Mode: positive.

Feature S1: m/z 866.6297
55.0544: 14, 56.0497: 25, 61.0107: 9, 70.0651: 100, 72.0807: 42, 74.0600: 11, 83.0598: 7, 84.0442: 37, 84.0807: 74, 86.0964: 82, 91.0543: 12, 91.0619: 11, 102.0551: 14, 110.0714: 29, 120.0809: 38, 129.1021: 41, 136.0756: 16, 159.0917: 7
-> Fragments with one fitting formula: 159.0917 C10H11N2+, 136.0756 C8H10NO+, 129.1021 C6H13N2O+, 120.0809 C8H10N+, 110.0714 C5H8N3+, 102.0551 C4H8NO2+, 91.0543 C7H7+, 86.0964 C5H12N+, 84.0807 C5H10N+, 84.0442 C4H6NO+, 83.0598 C4H7N2+, 74.0600 C3H8NO+, 72.0807 C4H10N+, 70.0651 C4H8N+, 56.0497 C3H6N+, 55.0544 C4H7+. Commonly read as 136.0756 (tyrosine immonium), 120.0809 (phenylalanine immonium), 110.0714 (histidine immonium), though other structures fit. Eluted at 5.3 min.

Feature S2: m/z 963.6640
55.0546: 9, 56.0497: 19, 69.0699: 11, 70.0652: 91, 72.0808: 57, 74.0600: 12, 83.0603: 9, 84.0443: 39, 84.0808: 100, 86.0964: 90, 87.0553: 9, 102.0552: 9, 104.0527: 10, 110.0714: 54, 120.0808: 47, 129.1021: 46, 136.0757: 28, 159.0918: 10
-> Fragments with one fitting formula: 159.0918 C10H11N2+, 136.0757 C8H10NO+, 129.1021 C6H13N2O+, 120.0808 C8H10N+, 110.0714 C5H8N3+, 102.0552 C4H8NO2+, 87.0553 C3H7N2O+, 86.0964 C5H12N+, 84.0808 C5H10N+, 84.0443 C4H6NO+, 83.0603 C4H7N2+, 74.0600 C3H8NO+, 72.0808 C4H10N+, 70.0652 C4H8N+, 69.0699 C5H9+, 56.0497 C3H6N+, 55.0546 C4H7+. Commonly read as 136.0757 (tyrosine immonium), 120.0808 (phenylalanine immonium), 110.0714 (histidine immonium), though other structures fit. Eluted at 5.3 min.

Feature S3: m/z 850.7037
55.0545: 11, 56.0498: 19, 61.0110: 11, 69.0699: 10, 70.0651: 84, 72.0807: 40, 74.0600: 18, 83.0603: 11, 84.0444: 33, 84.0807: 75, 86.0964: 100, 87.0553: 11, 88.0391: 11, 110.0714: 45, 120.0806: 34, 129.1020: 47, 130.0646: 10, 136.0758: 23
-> Fragments with one fitting formula: 136.0758 C8H10NO+, 130.0646 C9H8N+, 129.1020 C6H13N2O+, 120.0806 C8H10N+, 110.0714 C5H8N3+, 88.0391 C3H6NO2+, 87.0553 C3H7N2O+, 86.0964 C5H12N+, 84.0807 C5H10N+, 84.0444 C4H6NO+, 83.0603 C4H7N2+, 74.0600 C3H8NO+, 72.0807 C4H10N+, 70.0651 C4H8N+, 69.0699 C5H9+, 56.0498 C3H6N+, 55.0545 C4H7+. Commonly read as 136.0758 (tyrosine immonium), 120.0806 (phenylalanine immonium), 110.0714 (histidine immonium), though other structures fit. Eluted at 5.3 min.

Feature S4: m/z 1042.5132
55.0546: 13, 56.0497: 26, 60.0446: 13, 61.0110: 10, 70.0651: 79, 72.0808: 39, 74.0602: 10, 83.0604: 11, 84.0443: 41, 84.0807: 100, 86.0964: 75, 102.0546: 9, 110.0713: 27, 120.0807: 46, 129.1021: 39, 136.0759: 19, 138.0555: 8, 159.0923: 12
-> Tentative composition C55H68N11O10+. Class: Carboxylic acids and derivatives. Estimated probability 0.54. Eluted at 5.2 min.
Peaks:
- 159.0923 C10H11N2+
- 138.0555 C7H8NO2+
- 136.0759 C8H10NO+
- 129.1021 C6H13N2O+
- 120.0807 C8H10N+
- 110.0713 C5H8N3+
- 102.0546 C4H8NO2+
- 86.0964 C5H12N+
- 84.0807 C5H10N+
- 84.0443 C4H6NO+
- 83.0604 C4H7N2+
- 74.0602 C3H8NO+
- 72.0808 C4H10N+
- 70.0651 C4H8N+
- 60.0446 C2H6NO+
- 56.0497 C3H6N+
- 55.0546 C4H7+

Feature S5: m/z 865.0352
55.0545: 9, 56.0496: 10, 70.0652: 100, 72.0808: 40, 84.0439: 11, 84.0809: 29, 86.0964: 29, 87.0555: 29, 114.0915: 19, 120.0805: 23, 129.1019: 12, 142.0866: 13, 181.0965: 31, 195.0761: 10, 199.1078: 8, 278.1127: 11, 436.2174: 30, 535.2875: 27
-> Fragments with one fitting formula: 142.0866 C7H12NO2+, 129.1019 C6H13N2O+, 120.0805 C8H10N+, 114.0915 C6H12NO+, 87.0555 C3H7N2O+, 86.0964 C5H12N+, 84.0809 C5H10N+, 84.0439 C4H6NO+, 72.0808 C4H10N+, 70.0652 C4H8N+, 56.0496 C3H6N+, 55.0545 C4H7+. Commonly read as 120.0805 (phenylalanine immonium), 86.0964 (leucine or isoleucine immonium), 84.0809 (lysine or pipecolate immonium), though other structures fit. Eluted at 5.4 min.

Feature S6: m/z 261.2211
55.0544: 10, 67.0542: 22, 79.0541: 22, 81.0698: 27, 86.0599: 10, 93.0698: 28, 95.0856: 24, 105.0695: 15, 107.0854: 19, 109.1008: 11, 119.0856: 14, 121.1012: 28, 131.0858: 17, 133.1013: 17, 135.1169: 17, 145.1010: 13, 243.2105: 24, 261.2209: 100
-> Precursor loses H2O to 243.2105. Fragments with one fitting formula: 145.1010 C11H13+, 135.1169 C10H15+, 133.1013 C10H13+, 131.0858 C10H11+, 121.1012 C9H13+, 119.0856 C9H11+, 109.1008 C8H13+, 107.0854 C8H11+, 105.0695 C8H9+, 95.0856 C7H11+, 93.0698 C7H9+, 81.0698 C6H9+, 79.0541 C6H7+, 67.0542 C5H7+, 55.0544 C4H7+. Eluted at 6.4 min.

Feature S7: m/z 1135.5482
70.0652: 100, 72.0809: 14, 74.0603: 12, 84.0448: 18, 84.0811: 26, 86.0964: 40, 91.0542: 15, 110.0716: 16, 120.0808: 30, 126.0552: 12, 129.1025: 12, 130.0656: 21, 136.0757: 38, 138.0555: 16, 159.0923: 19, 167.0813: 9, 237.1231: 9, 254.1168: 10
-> Fragments with one fitting formula: 167.0813 C8H11N2O2+, 138.0555 C7H8NO2+, 136.0757 C8H10NO+, 130.0656 C9H8N+, 129.1025 C6H13N2O+, 126.0552 C6H8NO2+, 120.0808 C8H10N+, 91.0542 C7H7+, 86.0964 C5H12N+, 84.0811 C5H10N+, 84.0448 C4H6NO+, 74.0603 C3H8NO+, 72.0809 C4H10N+, 70.0652 C4H8N+. Commonly read as 136.0757 (tyrosine immonium), 130.0656 (indole methylene), 120.0808 (phenylalanine immonium), though other structures fit. Eluted at 5.3 min.

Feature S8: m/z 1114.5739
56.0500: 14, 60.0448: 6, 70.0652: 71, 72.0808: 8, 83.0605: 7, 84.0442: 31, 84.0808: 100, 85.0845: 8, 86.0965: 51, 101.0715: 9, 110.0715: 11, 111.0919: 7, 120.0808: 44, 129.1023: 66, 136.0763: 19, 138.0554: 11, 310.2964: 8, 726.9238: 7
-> Fragments with one fitting formula: 138.0554 C7H8NO2+, 129.1023 C6H13N2O+, 120.0808 C8H10N+, 111.0919 C6H11N2+, 110.0715 C5H8N3+, 101.0715 C4H9N2O+, 86.0965 C5H12N+, 84.0808 C5H10N+, 84.0442 C4H6NO+, 83.0605 C4H7N2+, 72.0808 C4H10N+, 70.0652 C4H8N+, 60.0448 C2H6NO+, 56.0500 C3H6N+. Commonly read as 120.0808 (phenylalanine immonium), 86.0965 (leucine or isoleucine immonium), 84.0808 (lysine or pipecolate immonium), though other structures fit. Eluted at 5.2 min.

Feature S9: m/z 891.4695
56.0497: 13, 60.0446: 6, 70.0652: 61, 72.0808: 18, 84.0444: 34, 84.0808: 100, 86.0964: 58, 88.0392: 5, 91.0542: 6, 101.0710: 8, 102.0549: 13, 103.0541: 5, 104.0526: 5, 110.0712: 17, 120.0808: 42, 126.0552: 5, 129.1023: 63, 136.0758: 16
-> Fragments with one fitting formula: 136.0758 C8H10NO+, 129.1023 C6H13N2O+, 120.0808 C8H10N+, 110.0712 C5H8N3+, 102.0549 C4H8NO2+, 101.0710 C4H9N2O+, 91.0542 C7H7+, 88.0392 C3H6NO2+, 86.0964 C5H12N+, 84.0808 C5H10N+, 84.0444 C4H6NO+, 72.0808 C4H10N+, 70.0652 C4H8N+, 60.0446 C2H6NO+, 56.0497 C3H6N+. Commonly read as 136.0758 (tyrosine immonium), 120.0808 (phenylalanine immonium), 110.0712 (histidine immonium), though other structures fit. Eluted at 5.3 min.

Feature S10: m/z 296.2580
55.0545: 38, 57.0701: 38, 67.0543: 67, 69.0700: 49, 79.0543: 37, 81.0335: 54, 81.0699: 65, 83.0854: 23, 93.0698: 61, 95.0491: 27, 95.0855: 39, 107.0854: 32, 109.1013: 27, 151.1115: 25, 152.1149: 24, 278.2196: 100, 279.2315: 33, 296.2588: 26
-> Tentative composition C18H34NO2+. Estimated probability 0.71. Eluted at 7.5 min.
Peaks:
- 296.2588 C18H34NO2+ precursor
- 279.2315 C18H31O2+ (NH3 lost)
- 151.1115 C10H15O+
- 109.1013 C8H13+
- 107.0854 C8H11+
- 95.0855 C7H11+
- 95.0491 C6H7O+
- 93.0698 C7H9+
- 83.0854 C6H11+
- 81.0699 C6H9+
- 81.0335 C5H5O+
- 79.0543 C6H7+
- 69.0700 C5H9+
- 67.0543 C5H7+
- 57.0701 C4H9+
- 55.0545 C4H7+

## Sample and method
Species: Mus musculus
Acquired on: Q Exactive
Run details: material: cecum; extract: 70% methanol
Title: BAAT knockout mouse metabolome
